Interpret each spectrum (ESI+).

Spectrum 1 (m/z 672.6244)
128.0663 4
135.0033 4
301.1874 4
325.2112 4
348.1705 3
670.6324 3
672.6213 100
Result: Composition C42H83NNaO3+; not identified further. Another ion of the same compound would help confirm this. RT 9.5 min.

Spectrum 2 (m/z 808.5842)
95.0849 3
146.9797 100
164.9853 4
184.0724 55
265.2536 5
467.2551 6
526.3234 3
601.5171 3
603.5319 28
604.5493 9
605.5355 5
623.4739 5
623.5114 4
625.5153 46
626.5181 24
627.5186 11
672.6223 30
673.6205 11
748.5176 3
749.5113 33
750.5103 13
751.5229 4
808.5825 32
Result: Composition C46H83NO8P+; not identified further. Class: Glycerophospholipids. Confidence 0.93. RT 9.6 min.
Peaks:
m/z 808.5825 C46H83NO8P+ (precursor)
m/z 750.5103 C42H73NO8P+ loss of C4H10
m/z 749.5113 C43H74O8P+ loss of C3H9N
m/z 623.4739 C37H68O5P+
m/z 603.5319 C39H71O4+
m/z 467.2551 C25H40O6P+
m/z 265.2536 C18H33O+
m/z 184.0724 C5H15NO4P+

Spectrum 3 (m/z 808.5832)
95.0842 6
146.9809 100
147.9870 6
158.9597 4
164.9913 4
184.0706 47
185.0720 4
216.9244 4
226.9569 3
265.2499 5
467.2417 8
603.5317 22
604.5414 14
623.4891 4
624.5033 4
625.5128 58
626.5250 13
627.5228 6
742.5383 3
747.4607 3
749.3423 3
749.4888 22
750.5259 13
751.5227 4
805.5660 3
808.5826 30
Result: Composition C46H83NO8P+; not identified further. Class: Glycerophospholipids. Confidence 0.93. RT 10.2 min.
Peaks:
m/z 808.5826 C46H83NO8P+ (precursor)
m/z 751.5227 C43H76O8P+ loss of C3H7N
m/z 603.5317 C39H71O4+
m/z 265.2499 C18H33O+
m/z 184.0706 C5H15NO4P+
m/z 95.0842 C7H11+

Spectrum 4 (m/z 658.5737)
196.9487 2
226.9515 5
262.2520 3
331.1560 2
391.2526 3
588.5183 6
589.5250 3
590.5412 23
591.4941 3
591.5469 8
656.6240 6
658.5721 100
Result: Formula candidates: C42H76NO4+ 0.27. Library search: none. RT 10.2 min.

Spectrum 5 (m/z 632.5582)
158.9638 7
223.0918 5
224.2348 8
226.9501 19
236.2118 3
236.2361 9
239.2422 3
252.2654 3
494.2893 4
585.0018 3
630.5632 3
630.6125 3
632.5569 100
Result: Likely inorganic or metal-containing ion. A better scan would help confirm this. Confidence 0.78. RT 10.2 min.

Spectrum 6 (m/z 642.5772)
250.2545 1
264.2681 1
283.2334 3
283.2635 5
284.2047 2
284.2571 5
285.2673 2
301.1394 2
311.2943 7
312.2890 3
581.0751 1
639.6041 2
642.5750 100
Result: Tentatively the lipid Cer 42:5;O2 (C42H75NO3, [M+H]+). A better scan would help confirm this. Confidence 0.69. RT 10.7 min.
Peaks:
m/z 642.5750 C42H76NO3+ (precursor)
m/z 312.2890 C19H38NO2+
m/z 311.2943 C20H39O2+
m/z 284.2571 C17H34NO2+
m/z 283.2635 C18H35O2+
m/z 264.2681 C18H34N+

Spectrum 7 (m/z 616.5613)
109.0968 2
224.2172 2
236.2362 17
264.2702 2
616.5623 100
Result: Tentatively the lipid Cer 40:4;O2 (C40H73NO3, [M+H]+). Confidence 0.65. RT 10.7 min.
Peaks:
m/z 616.5623 C40H74NO3+ (precursor)
m/z 236.2362 C16H30N+

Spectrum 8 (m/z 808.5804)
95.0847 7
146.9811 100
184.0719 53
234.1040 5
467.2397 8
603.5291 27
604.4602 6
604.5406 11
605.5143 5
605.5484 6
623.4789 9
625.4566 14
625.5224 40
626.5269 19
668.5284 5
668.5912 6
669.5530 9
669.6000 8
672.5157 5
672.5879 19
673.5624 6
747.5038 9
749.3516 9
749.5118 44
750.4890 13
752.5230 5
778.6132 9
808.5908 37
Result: Tentative composition C44H84NNaO8P+. Class: Glycerophospholipids. Confidence 0.76. RT 10.7 min.
Peaks:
m/z 752.5230 C40H76NNaO8P+ loss of C4H8
m/z 749.5118 C41H75NaO8P+ loss of C3H9N
m/z 668.5912 C42H79NNaO3+
m/z 146.9811 C2H5NaO4P+
m/z 95.0847 C7H11+

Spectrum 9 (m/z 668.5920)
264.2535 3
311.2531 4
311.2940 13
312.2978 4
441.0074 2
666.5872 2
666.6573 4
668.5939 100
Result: Likely inorganic or metal-containing ion. A better scan would help confirm this. Confidence 0.77. RT 10.7 min.

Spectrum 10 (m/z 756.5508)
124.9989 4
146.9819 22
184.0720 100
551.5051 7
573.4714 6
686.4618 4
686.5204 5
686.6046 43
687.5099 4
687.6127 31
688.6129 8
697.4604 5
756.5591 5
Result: Likely formula C42H78NO8P ([M+H]+, ion C42H79NO8P+). Class: Glycerophospholipids. Confidence 0.78. RT 10.9 min.
Peaks:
m/z 551.5051 C35H67O4+
m/z 184.0720 C5H15NO4P+
m/z 146.9819 C4H4O4P+

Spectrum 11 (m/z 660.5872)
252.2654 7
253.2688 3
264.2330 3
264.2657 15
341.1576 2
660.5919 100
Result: Likely formula C40H79NO4 ([M+Na]+, ion C40H79NNaO4+). A better scan would help confirm this. Confidence 0.71. RT 10.9 min.
Peaks:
m/z 660.5919 C40H79NNaO4+ (precursor)
m/z 264.2330 C17H30NO+
m/z 252.2654 C17H34N+

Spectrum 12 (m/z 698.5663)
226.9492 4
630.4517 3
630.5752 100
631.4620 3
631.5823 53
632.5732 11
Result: Likely inorganic or metal-containing ion. Confidence 0.80. RT 11.1 min.

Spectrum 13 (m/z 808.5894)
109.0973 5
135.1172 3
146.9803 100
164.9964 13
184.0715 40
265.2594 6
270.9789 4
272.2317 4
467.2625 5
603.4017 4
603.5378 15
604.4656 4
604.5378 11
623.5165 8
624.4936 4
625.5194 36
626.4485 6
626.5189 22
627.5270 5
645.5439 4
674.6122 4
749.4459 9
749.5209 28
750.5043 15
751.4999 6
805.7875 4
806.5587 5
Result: Tentative composition C46H83NO8P+. A better scan would help confirm this. RT 11.2 min.

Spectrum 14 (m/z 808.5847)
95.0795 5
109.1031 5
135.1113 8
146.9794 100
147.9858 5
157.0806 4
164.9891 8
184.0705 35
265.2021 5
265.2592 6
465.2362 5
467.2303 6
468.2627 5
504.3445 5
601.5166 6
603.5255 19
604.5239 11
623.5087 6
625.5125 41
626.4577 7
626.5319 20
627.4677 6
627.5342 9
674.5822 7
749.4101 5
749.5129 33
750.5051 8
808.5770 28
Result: Tentative composition C46H83NO8P+. Class: Glycerophospholipids. Confidence 0.76. RT 11.3 min.
Peaks:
m/z 808.5770 C46H83NO8P+ (precursor)
m/z 750.5051 C42H73NO8P+ loss of C4H10
m/z 749.5129 C43H74O8P+ loss of C3H9N
m/z 601.5166 C39H69O4+
m/z 504.3445 C26H51NO6P+
m/z 465.2362 C25H38O6P+
m/z 184.0705 C5H15NO4P+

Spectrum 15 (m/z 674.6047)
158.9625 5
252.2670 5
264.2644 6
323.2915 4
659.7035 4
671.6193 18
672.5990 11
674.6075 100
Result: Likely inorganic or metal-containing ion. A better scan would help confirm this. Confidence 0.78. RT 11.4 min.

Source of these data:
Source given for the study: animalia
MS platform: maXis
Preparation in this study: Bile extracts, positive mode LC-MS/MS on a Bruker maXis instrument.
Material: bile
Method: positive mode LC-MS/MS, maXis
Dataset: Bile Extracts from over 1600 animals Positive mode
